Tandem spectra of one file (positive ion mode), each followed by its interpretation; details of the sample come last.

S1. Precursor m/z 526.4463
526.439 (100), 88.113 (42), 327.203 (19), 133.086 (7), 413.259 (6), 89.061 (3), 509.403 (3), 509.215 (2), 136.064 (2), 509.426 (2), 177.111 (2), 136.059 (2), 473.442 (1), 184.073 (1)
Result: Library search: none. Tentative formulas, best first: C31H60NO5+ 0.61. Fragments with one fitting formula: 89.061 C4H9O2+, 88.113 C5H14N+. RT = 4.1 min

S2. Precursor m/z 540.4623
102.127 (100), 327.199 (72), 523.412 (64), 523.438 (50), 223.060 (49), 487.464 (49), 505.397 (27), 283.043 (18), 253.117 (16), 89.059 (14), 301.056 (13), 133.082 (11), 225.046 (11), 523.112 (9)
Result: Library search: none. No confident formula. Mass differences fit NH3 to 523.438. Fragments with one fitting formula: 102.127 C6H16N+. RT = 4.1 min

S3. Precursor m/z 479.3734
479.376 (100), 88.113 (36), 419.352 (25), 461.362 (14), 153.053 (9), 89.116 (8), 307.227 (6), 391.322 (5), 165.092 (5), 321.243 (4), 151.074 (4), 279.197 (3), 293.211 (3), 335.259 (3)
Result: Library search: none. No confident formula. Mass differences fit H2O to 461.362, C2H4O2 to 419.352. Fragments with one fitting formula: 88.113 C5H14N+. RT = 4.2 min

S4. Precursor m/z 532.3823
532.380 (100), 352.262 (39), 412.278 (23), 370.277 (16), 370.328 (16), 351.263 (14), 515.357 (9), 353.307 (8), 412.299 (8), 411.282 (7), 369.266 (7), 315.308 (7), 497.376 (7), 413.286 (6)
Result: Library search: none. No confident formula. Mass differences fit NH3 to 515.357, C6H10O5 to 370.328. RT = 4.3 min

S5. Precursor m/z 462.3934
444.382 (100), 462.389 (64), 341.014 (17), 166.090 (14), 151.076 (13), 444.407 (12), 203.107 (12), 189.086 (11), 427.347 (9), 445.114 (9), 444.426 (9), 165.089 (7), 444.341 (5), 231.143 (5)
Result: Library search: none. Tentative formulas, best first: C29H52NO3+ 0.93. The first would be C29H51NO3 as [M+H]+. Under C29H52NO3+: fragment formulas: 444.382 C29H50NO2+, 203.107 C13H15O2+, 151.076 C9H11O2+. RT = 4.4 min

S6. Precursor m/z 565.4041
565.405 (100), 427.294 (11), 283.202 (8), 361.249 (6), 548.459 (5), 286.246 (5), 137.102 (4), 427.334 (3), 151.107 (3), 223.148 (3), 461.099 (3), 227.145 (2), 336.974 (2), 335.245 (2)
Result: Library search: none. No confident formula. Fragments with one fitting formula: 151.107 C5H15N2O3+. RT = 4.4 min

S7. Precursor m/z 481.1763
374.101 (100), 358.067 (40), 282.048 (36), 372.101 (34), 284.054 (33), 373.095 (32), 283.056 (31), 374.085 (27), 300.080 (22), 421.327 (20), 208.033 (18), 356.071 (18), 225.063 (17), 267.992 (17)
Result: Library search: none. No confident formula. RT = 4.5 min

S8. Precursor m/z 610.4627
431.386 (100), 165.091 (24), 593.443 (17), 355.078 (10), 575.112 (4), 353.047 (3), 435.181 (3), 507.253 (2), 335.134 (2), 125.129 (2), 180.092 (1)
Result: Tentative composition C35H64NO7+. A better scan would help confirm this. RT = 5.0 min

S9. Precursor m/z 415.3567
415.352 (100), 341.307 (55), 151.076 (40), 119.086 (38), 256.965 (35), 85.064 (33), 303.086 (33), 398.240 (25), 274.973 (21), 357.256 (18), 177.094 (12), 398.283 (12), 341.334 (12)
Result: The ion is C28H47O2+. A better scan would help confirm this. RT = 5.1 min

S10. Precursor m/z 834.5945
834.594 (100, C44H84NO13+ precursor), 816.582 (82, C44H82NO12+ (loss of H2O)), 492.477 (67, C32H62NO2+), 774.514 (14, C41H74O13+•), 510.488 (12, C32H64NO3+), 236.237 (11, C16H30N+), 474.466 (10, C32H60NO+), 264.268 (7, C18H34N+), 654.530 (3, C38H72NO7+), 462.471 (2), 184.075 (2), 672.543 (2), 772.442 (2), 254.248 (2)
Result: A weak lead: Hex2Cer 32:1;O2, C44H83NO13, [M+H]+. RT = 5.2 min

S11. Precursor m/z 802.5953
784.586 (100, C44H83NO8P+ (loss of H2O)), 802.595 (66, C44H85NO9P+ precursor), 184.073 (30, C5H15NO4P+), 740.510 (20), 701.561 (11), 504.288 (4), 540.472 (3), 771.497 (3), 723.541 (2), 758.544 (2), 740.557 (2), 185.077 (2), 503.276 (2), 445.227 (2)
Result: A weak lead: PC 36:2;O, C44H84NO9P, [M+H]+. A better scan would help confirm this. RT = 5.3 min

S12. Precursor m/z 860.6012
860.607 (100, C46H86NO13+ precursor), 842.602 (68, C46H84NO12+ (loss of H2O)), 518.495 (58, C34H64NO2+), 262.254 (15, C18H32N+), 536.507 (12, C34H66NO3+), 800.529 (10, C43H76O13+•), 500.483 (9, C34H62NO+), 680.547 (3, C40H74NO7+), 280.261 (2), 488.487 (1), 250.252 (1), 784.577 (1), 184.073 (1), 59.063 (1)
Result: A weak lead: Hex2Cer 34:2;O2, C46H85NO13, [M+H]+. RT = 5.4 min

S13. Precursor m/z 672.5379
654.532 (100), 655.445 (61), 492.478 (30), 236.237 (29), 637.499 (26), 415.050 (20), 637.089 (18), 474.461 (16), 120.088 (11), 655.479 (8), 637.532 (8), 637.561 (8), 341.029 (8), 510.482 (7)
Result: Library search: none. No confident formula. Mass differences fit H2O + NH3 to 637.499, C6H12O6 to 492.478. RT = 5.5 min

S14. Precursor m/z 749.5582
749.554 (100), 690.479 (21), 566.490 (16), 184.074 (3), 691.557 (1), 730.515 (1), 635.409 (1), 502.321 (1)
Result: The ion is C41H79N2NaO6P+. RT = 5.6 min

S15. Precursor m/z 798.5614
798.560 (100, C44H81NO9P+ precursor), 391.286 (33, C24H39O4+), 184.073 (14, C5H15NO4P+), 149.024 (5, C8H5O3+), 780.587 (3), 279.161 (3, C16H23O4+), 739.487 (2), 167.031 (2), 352.356 (1, C23H46NO+), 408.312 (1), 113.133 (1), 780.544 (1), 738.554 (1), 397.714 (1)
Result: Probably PC 36:4;O, C44H80NO9P, as [M+H]+. RT = 5.6 min

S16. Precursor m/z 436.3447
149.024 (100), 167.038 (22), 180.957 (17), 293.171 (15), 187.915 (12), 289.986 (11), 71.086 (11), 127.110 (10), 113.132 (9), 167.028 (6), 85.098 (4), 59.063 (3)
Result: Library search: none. No confident formula. Fragments with one fitting formula: 113.132 C8H17+, 71.086 C5H11+. RT = 5.6 min

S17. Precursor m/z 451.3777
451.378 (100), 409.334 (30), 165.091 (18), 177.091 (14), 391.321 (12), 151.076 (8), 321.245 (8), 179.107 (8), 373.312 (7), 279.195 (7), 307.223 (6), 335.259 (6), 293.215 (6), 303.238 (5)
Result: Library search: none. Tentative formulas, best first: C28H51O4+ 0.77. The first would be C28H50O4 as [M+H]+. Under C28H51O4+: peaks explained: 409.334 C25H45O4+, 391.321 C25H43O3+, 373.312 C25H41O2+, 335.259 C21H35O3+, 279.195 C17H27O3+, 179.107 C11H15O2+, 177.091 C11H13O2+, 165.091 C10H13O2+, 151.076 C9H11O2+. RT = 5.6 min

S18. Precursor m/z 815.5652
815.564 (100, C49H75N4O6+ precursor), 219.174 (34, C15H23O+), 233.190 (14, C16H25O+), 184.073 (5), 798.525 (5), 362.169 (3), 797.627 (3), 756.485 (2), 804.576 (2), 798.577 (2), 626.520 (2), 757.557 (2, C48H73N2O5+ (loss of CH2N2O)), 812.964 (1), 785.528 (1)
Result: Tentative composition C49H75N4O6+. RT = 5.6 min

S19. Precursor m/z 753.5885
753.589 (100, C43H82N2O6P+ precursor), 694.451 (52), 184.073 (38, C5H15NO4P+), 570.456 (36), 548.478 (9, C31H67NO4P+), 569.450 (8), 693.434 (7), 146.982 (5), 751.135 (2)
Result: Tentative composition C43H82N2O6P+. RT = 5.6 min

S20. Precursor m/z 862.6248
844.614 (100, C46H86NO12+ (loss of H2O)), 520.508 (88, C34H66NO2+), 862.623 (88, C46H88NO13+ precursor), 264.268 (25, C18H34N+), 538.517 (15, C34H68NO3+), 502.498 (12, C34H64NO+), 682.560 (5, C40H76NO7+), 802.549 (5), 282.279 (3), 490.498 (2), 700.568 (2), 252.268 (2), 504.510 (2)
Result: A weak lead: Hex2Cer 34:1;O2, C46H87NO13, [M+H]+. RT = 5.9 min

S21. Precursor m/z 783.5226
184.074 (100, C5H15NO4P+), 185.077 (37), 781.055 (15), 125.001 (5, C2H6O4P+), 521.344 (3), 86.098 (2), 520.338 (2), 503.333 (2)
Result: Probably PC 34:6;O, C42H72NO9P, as [M+NH4]+. RT = 5.9 min

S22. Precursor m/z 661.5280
520.508 (100, C34H66NO2+), 661.527 (86, C36H74N2O6P+ precursor), 502.500 (30, C34H64NO+), 264.270 (10, C18H34N+), 643.525 (9), 643.501 (9), 280.262 (4), 600.483 (2), 430.373 (1)
Result: Probably PE-Cer 34:1;O2, C36H73N2O6P, as [M+H]+. RT = 6.0 min

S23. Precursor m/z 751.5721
751.571 (100, C41H81N2NaO6P+ precursor), 692.498 (23, C38H72NNaO6P+ (loss of C3H9N)), 568.507 (15), 749.106 (1), 504.344 (1)
Result: Probably SM 36:2;O2, C41H81N2O6P, as [M+Na]+. RT = 6.1 min

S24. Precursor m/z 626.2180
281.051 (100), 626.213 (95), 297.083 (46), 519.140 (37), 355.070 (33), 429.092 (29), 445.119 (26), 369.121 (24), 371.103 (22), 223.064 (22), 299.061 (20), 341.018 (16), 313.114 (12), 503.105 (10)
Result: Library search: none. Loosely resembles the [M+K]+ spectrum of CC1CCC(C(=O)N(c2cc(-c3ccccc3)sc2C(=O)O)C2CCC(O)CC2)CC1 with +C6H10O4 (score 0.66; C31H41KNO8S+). No confident formula. RT = 6.1 min

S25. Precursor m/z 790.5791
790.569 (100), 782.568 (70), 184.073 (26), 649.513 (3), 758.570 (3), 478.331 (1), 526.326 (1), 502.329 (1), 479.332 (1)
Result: Tentative composition C46H81NO7P+. A better scan would help confirm this. RT = 6.2 min

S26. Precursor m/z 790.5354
184.075 (100, C5H15NO4P+), 649.519 (58, C43H69O4+), 605.551 (8, C39H73O4+), 550.331 (5, C30H49NO6P+), 788.037 (4), 784.585 (3)
Result: Tentative composition C45H77NO8P+. RT = 6.4 min

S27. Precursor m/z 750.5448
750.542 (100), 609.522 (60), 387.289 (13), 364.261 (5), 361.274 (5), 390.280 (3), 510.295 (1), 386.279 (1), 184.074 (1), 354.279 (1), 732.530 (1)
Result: The ion is C43H77NO7P+. RT = 6.7 min

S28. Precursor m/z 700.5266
700.529 (100, C39H75NO7P+ precursor), 337.275 (60, C21H37O3+), 364.262 (27), 559.508 (19, C37H67O3+), 593.164 (5), 460.286 (5), 355.070 (4), 371.105 (4), 279.270 (3, C19H35O+), 266.285 (2), 400.985 (2), 577.131 (2), 281.052 (2), 682.512 (2)
Result: A weak lead: PE O-34:3, C39H74NO7P, [M+H]+. RT = 6.8 min

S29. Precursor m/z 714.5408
714.542 (100, C40H77NO7P+ precursor), 337.275 (47, C21H37O3+), 378.277 (26), 573.521 (14, C38H69O3+), 551.506 (8), 696.538 (4), 280.304 (3), 460.284 (2, C23H43NO6P+), 441.328 (2), 555.516 (2, C38H67O2+), 293.280 (2), 452.302 (2), 696.594 (2), 339.302 (1)
Result: Tentative composition C40H77NO7P+. RT = 7.0 min

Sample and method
Sample: run type: pooled QC; method: reversed phase LC-QTOF
Study: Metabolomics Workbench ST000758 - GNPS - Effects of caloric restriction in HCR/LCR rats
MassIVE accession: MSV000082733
